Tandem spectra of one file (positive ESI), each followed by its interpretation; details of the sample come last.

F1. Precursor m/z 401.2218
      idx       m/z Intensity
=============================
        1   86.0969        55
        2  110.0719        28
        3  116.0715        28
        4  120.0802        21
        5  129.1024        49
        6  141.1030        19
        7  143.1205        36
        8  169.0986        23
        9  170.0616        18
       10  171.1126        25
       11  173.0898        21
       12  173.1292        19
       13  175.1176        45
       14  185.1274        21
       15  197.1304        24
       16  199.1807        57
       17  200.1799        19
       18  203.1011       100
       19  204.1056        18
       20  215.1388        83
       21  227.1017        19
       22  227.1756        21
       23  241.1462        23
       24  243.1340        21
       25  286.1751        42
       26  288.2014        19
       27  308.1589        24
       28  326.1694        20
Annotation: Small ions: 141.1030 C7H13N2O+, 116.0715 C5H10NO2+, 86.0969 C5H12N+. Retention time: 3.4 min.

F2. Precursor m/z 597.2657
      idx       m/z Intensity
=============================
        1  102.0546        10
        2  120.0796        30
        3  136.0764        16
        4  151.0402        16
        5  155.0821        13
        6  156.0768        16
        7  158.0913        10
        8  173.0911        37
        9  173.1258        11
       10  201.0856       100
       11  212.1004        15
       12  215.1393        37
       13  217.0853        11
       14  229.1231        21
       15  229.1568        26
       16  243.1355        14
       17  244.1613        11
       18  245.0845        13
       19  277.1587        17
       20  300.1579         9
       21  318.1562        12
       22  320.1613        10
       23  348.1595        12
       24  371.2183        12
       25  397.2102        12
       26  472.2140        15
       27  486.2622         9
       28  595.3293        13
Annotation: Small ions: 102.0546 C4H8NO2+. Retention time: 3.6 min.

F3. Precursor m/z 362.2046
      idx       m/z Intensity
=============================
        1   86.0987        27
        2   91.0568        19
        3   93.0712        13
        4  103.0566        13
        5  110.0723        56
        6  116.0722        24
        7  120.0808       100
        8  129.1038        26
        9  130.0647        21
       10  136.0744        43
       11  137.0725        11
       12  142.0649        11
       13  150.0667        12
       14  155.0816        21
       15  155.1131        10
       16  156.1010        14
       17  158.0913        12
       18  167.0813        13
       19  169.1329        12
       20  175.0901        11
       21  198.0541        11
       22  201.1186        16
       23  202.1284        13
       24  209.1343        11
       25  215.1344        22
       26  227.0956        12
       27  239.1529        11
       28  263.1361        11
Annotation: C19H28N3O4+; most likely C19H27N3O4 as [M+H]+. No structure assigned. This scan alone may not settle the call. Retention time: 3.6 min.
Assigned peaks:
  m/z 120.0808 C8H10N+
  m/z 130.0647 C9H8N+
  m/z 136.0744 C8H10NO+
  m/z 142.0649 C10H8N+
  m/z 155.0816 C7H11N2O2+
  m/z 156.1010 C8H14NO2+
  m/z 158.0913 C6H12N3O2+
  m/z 167.0813 C8H11N2O2+ (loss of C11H17NO2)
  m/z 169.1329 C9H17N2O+ (loss of C10H11NO3)
  m/z 198.0541 C12H8NO2+ (loss of C7H20N2O2)
  m/z 239.1529 C16H19N2+ (loss of C3H9NO4)
  m/z 263.1361 C14H19N2O3+ (loss of C5H9NO)

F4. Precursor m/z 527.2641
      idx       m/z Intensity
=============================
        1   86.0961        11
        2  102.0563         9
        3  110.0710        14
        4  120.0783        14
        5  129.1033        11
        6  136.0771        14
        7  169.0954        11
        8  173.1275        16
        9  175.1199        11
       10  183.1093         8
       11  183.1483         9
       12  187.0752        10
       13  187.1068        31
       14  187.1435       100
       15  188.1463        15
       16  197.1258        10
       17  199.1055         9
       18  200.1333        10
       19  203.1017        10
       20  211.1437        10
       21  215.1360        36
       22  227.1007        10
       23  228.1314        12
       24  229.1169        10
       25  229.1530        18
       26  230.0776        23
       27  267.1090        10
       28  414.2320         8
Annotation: Small ions: 129.1033 C6H13N2O+, 86.0961 C5H12N+. Retention time: 3.6 min.

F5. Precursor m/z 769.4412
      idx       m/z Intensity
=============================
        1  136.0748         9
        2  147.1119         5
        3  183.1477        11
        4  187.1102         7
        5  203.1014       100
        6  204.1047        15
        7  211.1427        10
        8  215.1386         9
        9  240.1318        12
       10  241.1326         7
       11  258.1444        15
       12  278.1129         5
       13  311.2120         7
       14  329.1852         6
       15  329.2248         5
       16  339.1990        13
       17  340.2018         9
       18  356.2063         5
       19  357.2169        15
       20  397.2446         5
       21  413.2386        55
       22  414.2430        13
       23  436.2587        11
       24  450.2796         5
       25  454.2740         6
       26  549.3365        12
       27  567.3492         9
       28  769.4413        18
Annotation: Tentative composition C35H61N8O11+. Retention time: 3.5 min.
Assigned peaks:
  m/z 136.0748 C8H10NO+
  m/z 147.1119 C6H15N2O2+
  m/z 183.1477 C10H19N2O+
  m/z 187.1102 C13H15O+
  m/z 215.1386 C10H19N2O3+
  m/z 241.1326 C15H17N2O+
  m/z 769.4413 C35H61N8O11+ (precursor)

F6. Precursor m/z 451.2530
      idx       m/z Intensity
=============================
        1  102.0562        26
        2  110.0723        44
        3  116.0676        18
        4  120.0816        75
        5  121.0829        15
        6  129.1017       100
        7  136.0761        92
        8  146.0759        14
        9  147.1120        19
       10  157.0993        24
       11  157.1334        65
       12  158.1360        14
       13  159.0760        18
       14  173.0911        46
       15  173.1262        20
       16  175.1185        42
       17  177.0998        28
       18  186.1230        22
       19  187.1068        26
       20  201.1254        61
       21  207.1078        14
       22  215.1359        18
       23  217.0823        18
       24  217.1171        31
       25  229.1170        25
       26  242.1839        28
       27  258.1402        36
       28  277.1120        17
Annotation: No confident match or formula. Retention time: 3.6 min.

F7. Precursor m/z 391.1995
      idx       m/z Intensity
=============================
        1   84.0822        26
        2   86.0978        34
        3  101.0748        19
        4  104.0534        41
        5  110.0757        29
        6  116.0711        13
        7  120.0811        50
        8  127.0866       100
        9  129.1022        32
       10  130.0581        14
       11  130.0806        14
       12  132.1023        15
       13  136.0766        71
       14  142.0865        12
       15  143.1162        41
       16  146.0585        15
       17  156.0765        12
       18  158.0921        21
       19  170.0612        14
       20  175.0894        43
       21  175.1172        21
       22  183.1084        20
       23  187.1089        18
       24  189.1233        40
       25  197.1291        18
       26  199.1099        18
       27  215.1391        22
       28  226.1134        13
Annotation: Small ions: 120.0811 C8H10N+, 116.0711 C5H10NO2+. Retention time: 3.3 min.

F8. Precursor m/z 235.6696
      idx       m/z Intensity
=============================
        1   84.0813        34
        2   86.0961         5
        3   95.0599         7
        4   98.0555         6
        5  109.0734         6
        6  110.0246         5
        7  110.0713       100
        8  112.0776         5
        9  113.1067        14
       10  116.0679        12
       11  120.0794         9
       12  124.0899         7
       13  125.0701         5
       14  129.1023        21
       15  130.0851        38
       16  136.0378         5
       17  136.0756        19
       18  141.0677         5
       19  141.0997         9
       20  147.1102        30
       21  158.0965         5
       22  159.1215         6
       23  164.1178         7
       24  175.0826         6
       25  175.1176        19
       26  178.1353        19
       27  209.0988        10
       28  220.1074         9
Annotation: No annotation. Retention time: 3.3 min.

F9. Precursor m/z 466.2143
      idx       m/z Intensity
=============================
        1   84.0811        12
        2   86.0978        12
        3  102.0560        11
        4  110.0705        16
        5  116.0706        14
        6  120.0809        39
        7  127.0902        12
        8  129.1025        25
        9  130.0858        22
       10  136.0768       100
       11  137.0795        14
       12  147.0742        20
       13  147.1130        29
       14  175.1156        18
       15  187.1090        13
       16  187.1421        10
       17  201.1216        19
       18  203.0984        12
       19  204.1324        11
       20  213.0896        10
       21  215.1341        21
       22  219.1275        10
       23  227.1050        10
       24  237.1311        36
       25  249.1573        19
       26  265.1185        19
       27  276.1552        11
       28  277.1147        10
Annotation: Small ions: 120.0809 C8H10N+, 116.0706 C5H10NO2+, 102.0560 C4H8NO2+, 84.0811 C5H10N+. Retention time: 3.5 min.

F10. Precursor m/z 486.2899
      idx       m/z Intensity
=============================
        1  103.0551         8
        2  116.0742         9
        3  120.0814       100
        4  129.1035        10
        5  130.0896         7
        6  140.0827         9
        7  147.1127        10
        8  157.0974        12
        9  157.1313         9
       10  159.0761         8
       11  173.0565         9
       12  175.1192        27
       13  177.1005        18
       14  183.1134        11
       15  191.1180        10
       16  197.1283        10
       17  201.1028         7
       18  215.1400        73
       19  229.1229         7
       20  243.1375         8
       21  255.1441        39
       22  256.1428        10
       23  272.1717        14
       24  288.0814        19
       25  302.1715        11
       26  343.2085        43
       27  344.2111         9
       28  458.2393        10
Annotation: Tentative composition C22H40N5O7+. Retention time: 3.3 min.
Assigned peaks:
  m/z 103.0551 C8H7+
  m/z 120.0814 C8H10N+
  m/z 147.1127 C6H15N2O2+
  m/z 157.0974 C7H13N2O2+
  m/z 159.0761 C6H11N2O3+
  m/z 173.0565 C6H9N2O4+
  m/z 175.1192 C6H15N4O2+
  m/z 183.1134 C9H15N2O2+
  m/z 191.1180 C11H15N2O+
  m/z 197.1283 C10H17N2O2+
  m/z 201.1028 C12H13N2O+
  m/z 215.1400 C10H19N2O3+
  m/z 229.1229 C15H17O2+
  m/z 243.1375 C16H19O2+
  m/z 256.1428 C15H18N3O+
  m/z 272.1717 C11H22N5O3+
  m/z 288.0814 C10H14N3O7+ (loss of C12H26N2)
  m/z 302.1715 C13H24N3O5+ (loss of C9H16N2O2)

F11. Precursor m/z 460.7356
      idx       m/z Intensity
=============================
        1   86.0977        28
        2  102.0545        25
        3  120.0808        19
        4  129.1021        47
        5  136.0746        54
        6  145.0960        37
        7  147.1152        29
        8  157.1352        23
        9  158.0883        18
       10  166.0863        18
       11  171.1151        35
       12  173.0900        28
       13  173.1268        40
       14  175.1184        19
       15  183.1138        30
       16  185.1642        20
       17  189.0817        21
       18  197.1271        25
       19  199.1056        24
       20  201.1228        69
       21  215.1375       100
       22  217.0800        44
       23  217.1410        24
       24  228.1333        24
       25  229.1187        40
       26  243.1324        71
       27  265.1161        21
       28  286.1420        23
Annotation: Small ions: 120.0808 C8H10N+, 102.0545 C4H8NO2+. Retention time: 3.5 min.

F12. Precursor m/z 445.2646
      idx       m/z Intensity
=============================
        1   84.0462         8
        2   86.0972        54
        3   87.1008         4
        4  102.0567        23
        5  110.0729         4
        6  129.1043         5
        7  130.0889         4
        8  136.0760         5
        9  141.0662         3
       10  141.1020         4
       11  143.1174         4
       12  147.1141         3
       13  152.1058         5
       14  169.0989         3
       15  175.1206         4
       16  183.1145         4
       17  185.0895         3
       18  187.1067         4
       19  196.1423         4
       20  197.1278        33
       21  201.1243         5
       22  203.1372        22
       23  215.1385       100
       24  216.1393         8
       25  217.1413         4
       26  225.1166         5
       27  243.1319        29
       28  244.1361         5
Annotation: C20H37N4O7+; most likely C20H36N4O7 as [M+H]+. No structure assigned. Retention time: 3.3 min.
Assigned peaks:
  m/z 86.0972 C5H12N+
  m/z 136.0760 C8H10NO+
  m/z 141.1020 C7H13N2O+
  m/z 143.1174 C7H15N2O+
  m/z 152.1058 C9H14NO+
  m/z 183.1145 C14H15+
  m/z 187.1067 C8H15N2O3+
  m/z 197.1278 C10H17N2O2+
  m/z 201.1243 C9H17N2O3+
  m/z 203.1372 C9H19N2O3+
  m/z 215.1385 C10H19N2O3+
  m/z 225.1166 C6H17N4O5+
  m/z 243.1319 C11H19N2O4+

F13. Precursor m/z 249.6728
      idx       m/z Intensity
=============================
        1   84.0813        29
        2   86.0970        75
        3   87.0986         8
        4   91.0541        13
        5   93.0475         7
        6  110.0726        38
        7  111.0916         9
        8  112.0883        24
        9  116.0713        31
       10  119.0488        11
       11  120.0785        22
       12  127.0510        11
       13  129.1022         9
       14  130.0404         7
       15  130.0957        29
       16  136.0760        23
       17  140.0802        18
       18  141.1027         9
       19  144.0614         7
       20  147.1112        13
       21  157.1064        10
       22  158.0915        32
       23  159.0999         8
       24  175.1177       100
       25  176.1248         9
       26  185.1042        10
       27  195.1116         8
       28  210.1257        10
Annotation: Unassigned. Retention time: 3.3 min.

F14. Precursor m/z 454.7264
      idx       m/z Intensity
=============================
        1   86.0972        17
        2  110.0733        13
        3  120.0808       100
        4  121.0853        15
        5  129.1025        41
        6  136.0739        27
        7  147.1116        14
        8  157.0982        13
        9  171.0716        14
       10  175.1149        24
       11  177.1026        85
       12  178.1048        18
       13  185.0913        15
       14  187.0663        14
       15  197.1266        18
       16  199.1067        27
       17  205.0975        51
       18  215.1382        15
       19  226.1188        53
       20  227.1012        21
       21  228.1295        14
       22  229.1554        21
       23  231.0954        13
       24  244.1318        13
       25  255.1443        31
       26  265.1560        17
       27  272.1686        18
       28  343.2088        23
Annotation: Small ions: 120.0808 C8H10N+, 86.0972 C5H12N+. Retention time: 3.2 min.

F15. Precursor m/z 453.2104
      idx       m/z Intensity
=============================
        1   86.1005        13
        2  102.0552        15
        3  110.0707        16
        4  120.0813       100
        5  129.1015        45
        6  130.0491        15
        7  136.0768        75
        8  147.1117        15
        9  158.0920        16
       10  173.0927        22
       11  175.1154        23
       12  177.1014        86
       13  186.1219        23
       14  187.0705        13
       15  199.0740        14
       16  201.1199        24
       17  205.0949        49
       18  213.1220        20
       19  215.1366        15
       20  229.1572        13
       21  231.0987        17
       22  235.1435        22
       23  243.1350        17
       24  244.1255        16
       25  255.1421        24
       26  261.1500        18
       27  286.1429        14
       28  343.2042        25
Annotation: Small ions: 120.0813 C8H10N+, 102.0552 C4H8NO2+. Retention time: 3.4 min.

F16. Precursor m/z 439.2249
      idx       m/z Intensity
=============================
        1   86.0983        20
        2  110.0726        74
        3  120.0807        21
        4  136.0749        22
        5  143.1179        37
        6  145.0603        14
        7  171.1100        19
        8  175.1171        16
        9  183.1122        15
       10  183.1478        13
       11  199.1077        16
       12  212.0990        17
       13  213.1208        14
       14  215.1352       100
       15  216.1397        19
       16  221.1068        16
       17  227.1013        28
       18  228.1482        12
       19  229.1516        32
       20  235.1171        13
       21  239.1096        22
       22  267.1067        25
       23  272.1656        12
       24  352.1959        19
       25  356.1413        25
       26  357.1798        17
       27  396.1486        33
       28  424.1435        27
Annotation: Small ions: 120.0807 C8H10N+. Retention time: 3.3 min.

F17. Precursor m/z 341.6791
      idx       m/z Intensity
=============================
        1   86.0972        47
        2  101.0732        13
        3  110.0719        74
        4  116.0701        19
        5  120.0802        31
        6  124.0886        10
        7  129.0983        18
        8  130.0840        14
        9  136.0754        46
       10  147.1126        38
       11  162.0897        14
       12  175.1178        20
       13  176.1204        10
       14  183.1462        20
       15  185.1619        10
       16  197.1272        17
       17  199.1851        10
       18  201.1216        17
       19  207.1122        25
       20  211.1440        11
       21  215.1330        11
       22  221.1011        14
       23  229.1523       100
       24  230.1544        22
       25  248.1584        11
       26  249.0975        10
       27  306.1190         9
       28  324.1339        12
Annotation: Small ions: 116.0701 C5H10NO2+, 86.0972 C5H12N+. Retention time: 3.5 min.

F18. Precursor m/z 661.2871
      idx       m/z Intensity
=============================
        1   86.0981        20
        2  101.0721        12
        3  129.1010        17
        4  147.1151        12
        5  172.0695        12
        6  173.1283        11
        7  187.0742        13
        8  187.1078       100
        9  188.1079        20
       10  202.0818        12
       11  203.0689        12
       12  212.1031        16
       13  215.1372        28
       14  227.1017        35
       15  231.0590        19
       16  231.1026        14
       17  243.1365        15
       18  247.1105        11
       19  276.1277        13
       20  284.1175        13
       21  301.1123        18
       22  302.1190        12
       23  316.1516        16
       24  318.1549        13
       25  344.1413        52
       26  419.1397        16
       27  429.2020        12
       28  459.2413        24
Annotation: Small ions: 172.0695 C6H10N3O3+, 101.0721 C4H9N2O+. Retention time: 3.4 min.

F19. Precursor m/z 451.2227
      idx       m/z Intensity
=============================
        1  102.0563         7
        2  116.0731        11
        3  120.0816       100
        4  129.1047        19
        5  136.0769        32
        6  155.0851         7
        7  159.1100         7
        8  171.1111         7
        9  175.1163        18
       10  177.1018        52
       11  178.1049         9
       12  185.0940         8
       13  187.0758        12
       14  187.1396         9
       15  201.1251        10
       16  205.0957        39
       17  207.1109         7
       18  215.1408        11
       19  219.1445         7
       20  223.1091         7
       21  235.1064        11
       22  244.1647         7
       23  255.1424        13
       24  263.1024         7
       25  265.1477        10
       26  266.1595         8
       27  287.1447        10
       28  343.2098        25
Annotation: Small ions: 155.0851 C12H11+. Retention time: 3.3 min.

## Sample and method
Species: Mus musculus
Mass spectrometer: maXis
Run details: treatment: gavage of phenylalanocholic, leucocholic and tyrosocholic acid mix; extract: methanol-water (7:3); health: healthy; method: C18 reverse phase, ESI positive, maXis Impact HD; background: antibiotic treated (ampicillin, vancomycin, neomycin, metronidazole); material: ileum
Dataset: Antibiotic Mice All Tissue
MassIVE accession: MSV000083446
